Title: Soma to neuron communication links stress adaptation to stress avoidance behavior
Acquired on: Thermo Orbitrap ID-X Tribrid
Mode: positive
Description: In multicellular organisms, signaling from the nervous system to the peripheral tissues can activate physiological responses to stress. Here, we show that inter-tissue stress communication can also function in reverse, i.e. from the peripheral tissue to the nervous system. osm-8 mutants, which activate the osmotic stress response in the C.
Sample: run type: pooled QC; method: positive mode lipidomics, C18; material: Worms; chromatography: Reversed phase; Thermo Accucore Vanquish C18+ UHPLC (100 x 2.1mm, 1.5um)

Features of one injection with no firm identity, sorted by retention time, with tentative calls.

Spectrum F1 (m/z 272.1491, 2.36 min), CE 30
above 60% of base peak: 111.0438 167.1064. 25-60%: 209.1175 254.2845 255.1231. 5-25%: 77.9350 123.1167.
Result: Tentative composition C13H22NO5+. Estimated probability 0.83. The spectrum may be mixed.
Annotated peaks: 111.0438 C6H7O2+; 123.1167 C9H15+; 167.1064 C10H15O2+; 209.1175 C12H17O3+ (CH5NO2 lost); 255.1231 C13H19O5+ (NH3 lost)

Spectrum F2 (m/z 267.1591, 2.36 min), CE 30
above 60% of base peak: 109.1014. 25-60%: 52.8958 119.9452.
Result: Composition C15H23O4+; not identified further. The spectrum may be mixed.

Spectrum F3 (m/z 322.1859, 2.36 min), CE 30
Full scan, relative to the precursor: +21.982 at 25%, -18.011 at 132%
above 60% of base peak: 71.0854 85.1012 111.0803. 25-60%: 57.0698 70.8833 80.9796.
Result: Tentative composition C14H28NO7+. This ion alone may not settle the call. Estimated probability 0.78.
Annotated peaks: 57.0698 C4H9+; 71.0854 C5H11+; 85.1012 C6H13+; 111.0803 C7H11O+
